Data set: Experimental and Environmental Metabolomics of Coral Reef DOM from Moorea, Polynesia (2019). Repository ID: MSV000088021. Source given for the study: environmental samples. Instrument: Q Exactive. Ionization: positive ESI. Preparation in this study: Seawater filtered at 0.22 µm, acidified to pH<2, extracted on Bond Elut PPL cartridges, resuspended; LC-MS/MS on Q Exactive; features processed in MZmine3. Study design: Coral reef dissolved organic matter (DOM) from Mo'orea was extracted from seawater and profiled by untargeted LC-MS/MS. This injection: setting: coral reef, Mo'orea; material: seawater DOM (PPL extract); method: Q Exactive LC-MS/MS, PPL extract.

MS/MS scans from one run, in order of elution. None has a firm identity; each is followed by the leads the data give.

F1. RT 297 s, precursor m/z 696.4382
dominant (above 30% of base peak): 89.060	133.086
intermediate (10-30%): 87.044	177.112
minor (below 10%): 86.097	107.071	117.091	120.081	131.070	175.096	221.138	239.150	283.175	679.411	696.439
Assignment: Peaks explained: 177.112 C8H17O4+, 133.086 C6H13O3+, 89.060 C4H9O2+, 87.044 C4H7O2+. Likely HO-PEG15-OH, OCCOCCOCCOCCOCCOCCOCCOCCOCCOCCOCCOCCOCCOCCOCCO (C30H62O16, [M+NH4]+). Class: Organooxygen compounds.
Candidates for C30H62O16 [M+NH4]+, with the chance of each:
HO-PEG15-OH, OCCOCCOCCOCCOCCOCCOCCOCCOCCOCCOCCOCCOCCOCCOCCO, p=0.89
other, p=0.11

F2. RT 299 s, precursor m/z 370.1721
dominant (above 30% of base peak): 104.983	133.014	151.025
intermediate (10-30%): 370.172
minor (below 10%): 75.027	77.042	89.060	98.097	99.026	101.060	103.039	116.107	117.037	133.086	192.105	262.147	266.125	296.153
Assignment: Low-mass fragments fit 116.107 C6H14NO+, 89.060 C4H9O2+. Tentative formulas, best first: C15H32NO5S2+ (score 0.11, explains 100%). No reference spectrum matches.

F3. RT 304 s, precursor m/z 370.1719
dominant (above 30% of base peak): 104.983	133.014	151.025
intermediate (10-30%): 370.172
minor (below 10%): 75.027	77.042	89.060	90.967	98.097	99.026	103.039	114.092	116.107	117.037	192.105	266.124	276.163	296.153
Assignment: Low-mass fragments fit 116.107 C6H14NO+. Tentative formulas, best first: C15H32NO5S2+ (score 0.14, explains 100%). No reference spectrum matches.

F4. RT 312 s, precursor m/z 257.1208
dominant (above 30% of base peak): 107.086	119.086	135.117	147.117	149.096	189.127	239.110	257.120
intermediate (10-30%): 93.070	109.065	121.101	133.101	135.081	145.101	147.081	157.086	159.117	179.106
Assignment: Neutral losses: H2O to 239.110. Fragment formulas: 239.110 C13H19O2S+, 189.127 C13H17O+, 147.117 C11H15+. Likely formula C13H20O3S ([M+H]+, ion C13H21O3S+).

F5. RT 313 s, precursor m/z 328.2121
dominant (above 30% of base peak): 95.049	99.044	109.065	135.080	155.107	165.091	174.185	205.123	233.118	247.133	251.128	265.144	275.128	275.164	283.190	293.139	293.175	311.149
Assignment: Neutral losses: H2O + NH3 to 293.175, CH3NO to 283.190. Best ion formula, uncertain: C17H30NO5+. This scan alone may not settle the call.

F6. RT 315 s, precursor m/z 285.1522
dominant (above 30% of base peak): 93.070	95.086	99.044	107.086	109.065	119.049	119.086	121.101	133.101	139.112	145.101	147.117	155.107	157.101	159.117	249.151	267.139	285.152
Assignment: Composition C15H25O3S+; not identified further. This scan alone may not settle the call.

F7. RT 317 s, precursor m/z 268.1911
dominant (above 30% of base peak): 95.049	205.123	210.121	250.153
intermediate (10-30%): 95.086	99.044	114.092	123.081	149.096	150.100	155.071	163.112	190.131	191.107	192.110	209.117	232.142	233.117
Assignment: Neutral losses: C3H9N to 209.117. Composition C15H26NO3+; not identified further.

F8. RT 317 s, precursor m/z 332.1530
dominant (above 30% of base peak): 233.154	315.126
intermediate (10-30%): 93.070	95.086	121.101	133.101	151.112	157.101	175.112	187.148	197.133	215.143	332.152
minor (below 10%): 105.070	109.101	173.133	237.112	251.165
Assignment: Neutral losses: NH3 to 315.126. Peaks explained: 315.126 C15H23O5S+, 233.154 C15H21O2+, 175.112 C12H15O+, 151.112 C10H15O+, 133.101 C10H13+, 121.101 C9H13+. Likely formula C15H22O5S ([M+NH4]+, ion C15H26NO5S+).

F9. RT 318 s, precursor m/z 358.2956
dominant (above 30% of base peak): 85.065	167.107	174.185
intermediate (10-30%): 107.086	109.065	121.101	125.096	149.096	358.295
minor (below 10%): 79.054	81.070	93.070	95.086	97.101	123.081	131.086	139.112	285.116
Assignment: Best ion formula, uncertain: C20H40NO4+. The call may need more than this one scan.

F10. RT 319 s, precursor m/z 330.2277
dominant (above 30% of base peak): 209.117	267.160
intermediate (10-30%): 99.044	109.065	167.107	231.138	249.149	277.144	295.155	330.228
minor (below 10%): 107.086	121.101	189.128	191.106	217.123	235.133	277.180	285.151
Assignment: Fragment formulas: 267.160 C15H23O4+, 249.149 C15H21O3+, 231.138 C15H19O2+, 167.107 C10H15O2+, 109.065 C7H9O+, 99.044 C5H7O2+. Likely formula C17H28O5 ([M+NH4]+, ion C17H32NO5+).
Candidates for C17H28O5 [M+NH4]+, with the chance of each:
Arteether, CCOC1OC2OC3(C)CCC4C(C)CCC(C1C)C24OO3, p=0.22
other, p=0.78

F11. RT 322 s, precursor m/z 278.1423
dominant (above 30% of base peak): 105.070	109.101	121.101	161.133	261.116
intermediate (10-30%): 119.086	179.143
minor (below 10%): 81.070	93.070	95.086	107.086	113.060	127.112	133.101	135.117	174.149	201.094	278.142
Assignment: Neutral losses: NH3 to 261.116. Fragments: 261.116 C12H21O4S+, 179.143 C12H19O+, 121.101 C9H13+, 119.086 C9H11+, 109.101 C8H13+, 105.070 C8H9+. Likely formula C12H20O4S ([M+NH4]+, ion C12H24NO4S+).

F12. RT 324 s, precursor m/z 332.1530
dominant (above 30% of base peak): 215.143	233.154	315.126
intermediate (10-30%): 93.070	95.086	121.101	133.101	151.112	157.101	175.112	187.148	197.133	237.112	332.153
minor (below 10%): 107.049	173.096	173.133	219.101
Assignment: Neutral losses: NH3 to 315.126. Likely formula C15H22O5S ([M+NH4]+, ion C15H26NO5S+).

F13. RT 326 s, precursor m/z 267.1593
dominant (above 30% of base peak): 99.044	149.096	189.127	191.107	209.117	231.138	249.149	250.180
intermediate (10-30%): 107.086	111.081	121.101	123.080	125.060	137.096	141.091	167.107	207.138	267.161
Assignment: Neutral losses: H2O to 249.149, 2 H2O to 231.138, C2H4O2 to 207.138, C6H10O4 to 121.101. Peaks explained: 249.149 C15H21O3+, 231.138 C15H19O2+, 209.117 C12H17O3+, 191.107 C12H15O2+. Likely formula C15H22O4 ([M+H]+, ion C15H23O4+).

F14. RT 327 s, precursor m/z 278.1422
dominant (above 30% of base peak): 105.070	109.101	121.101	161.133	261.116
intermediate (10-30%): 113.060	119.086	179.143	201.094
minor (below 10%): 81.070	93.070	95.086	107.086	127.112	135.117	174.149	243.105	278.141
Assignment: Neutral losses: NH3 to 261.116. Likely formula C12H20O4S ([M+NH4]+, ion C12H24NO4S+).

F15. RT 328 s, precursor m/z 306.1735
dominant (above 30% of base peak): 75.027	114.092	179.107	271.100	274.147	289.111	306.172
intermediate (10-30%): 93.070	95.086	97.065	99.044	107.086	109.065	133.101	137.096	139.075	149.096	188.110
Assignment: Neutral losses: CH4O to 274.147. Best ion formula, uncertain: C14H28NO4S+.

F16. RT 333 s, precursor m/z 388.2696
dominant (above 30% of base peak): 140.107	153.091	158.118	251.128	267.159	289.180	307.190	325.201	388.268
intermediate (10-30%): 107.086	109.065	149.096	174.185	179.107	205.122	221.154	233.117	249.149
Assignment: Best ion formula, uncertain: C20H38NO6+.

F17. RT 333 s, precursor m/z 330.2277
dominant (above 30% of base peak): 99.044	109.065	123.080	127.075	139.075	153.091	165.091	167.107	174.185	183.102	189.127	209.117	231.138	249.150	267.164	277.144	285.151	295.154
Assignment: Best ion formula, uncertain: C17H32NO5+.

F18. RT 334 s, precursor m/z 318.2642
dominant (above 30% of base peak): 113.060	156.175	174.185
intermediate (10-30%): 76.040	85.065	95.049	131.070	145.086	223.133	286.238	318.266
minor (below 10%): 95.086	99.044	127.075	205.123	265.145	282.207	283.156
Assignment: Neutral losses: CH4O to 286.238. Likely formula C17H35NO4 ([M+H]+, ion C17H36NO4+).

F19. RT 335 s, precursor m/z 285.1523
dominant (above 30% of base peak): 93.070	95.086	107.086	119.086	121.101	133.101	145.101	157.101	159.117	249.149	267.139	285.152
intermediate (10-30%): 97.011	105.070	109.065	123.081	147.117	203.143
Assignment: Best ion formula, uncertain: C15H25O3S+.
Candidates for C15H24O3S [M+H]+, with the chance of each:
CC(=CCC1C(C)=CCS1(=O)=O)CCC1OC1(C)C, p=0.10
CC1=CCS(=O)(=O)C1C(O)C1=C(C)CCCC1(C)C, p=0.05
CC(=CCC1C(C)=CCS1(=O)=O)CCC(=O)C(C)C, p=0.04
other, p=0.81

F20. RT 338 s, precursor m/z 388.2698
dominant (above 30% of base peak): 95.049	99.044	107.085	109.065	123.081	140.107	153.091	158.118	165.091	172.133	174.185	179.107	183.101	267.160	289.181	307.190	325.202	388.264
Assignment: Tentative formulas, best first: C20H38NO6+ (score 0.83, explains 95%). Assuming C20H38NO6+: main product ions: 325.202 C18H29O5+, 307.190 C18H27O4+. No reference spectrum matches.

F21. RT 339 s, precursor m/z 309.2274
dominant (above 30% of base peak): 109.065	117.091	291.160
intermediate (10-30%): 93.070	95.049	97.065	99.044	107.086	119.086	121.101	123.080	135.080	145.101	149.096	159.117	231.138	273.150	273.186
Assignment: Best ion formula, uncertain: C15H33O6+.
Candidates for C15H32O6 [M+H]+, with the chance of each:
PPG (5), CC(O)COC(C)COC(C)COC(C)COC(C)CO, p=0.17
other, p=0.83

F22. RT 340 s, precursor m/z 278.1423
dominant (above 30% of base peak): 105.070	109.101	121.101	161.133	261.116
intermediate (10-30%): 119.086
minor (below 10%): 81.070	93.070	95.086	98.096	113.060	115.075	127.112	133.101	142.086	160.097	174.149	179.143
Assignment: Neutral losses: NH3 to 261.116. Likely formula C12H20O4S ([M+NH4]+, ion C12H24NO4S+).

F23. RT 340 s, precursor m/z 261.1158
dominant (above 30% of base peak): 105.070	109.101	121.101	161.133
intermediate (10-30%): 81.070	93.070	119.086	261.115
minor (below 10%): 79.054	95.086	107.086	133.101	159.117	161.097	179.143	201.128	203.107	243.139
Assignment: Fragment formulas: 161.133 C12H17+, 121.101 C9H13+, 109.101 C8H13+, 105.070 C8H9+. Likely formula C12H20O4S ([M+H]+, ion C12H21O4S+).

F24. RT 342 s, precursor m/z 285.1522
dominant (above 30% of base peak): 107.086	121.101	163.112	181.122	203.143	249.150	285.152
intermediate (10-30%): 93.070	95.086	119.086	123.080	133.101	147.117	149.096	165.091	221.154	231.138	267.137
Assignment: Best ion formula, uncertain: C15H25O3S+. This scan alone may not settle the call.

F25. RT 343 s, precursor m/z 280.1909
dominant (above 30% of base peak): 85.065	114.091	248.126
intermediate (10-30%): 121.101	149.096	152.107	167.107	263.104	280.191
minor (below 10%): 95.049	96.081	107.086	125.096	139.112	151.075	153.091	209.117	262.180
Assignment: Main product ions: 149.096 C10H13O+, 121.101 C9H13+, 114.091 C6H12NO+, 85.065 C5H9O+. Composition C16H26NO3+; not identified further.
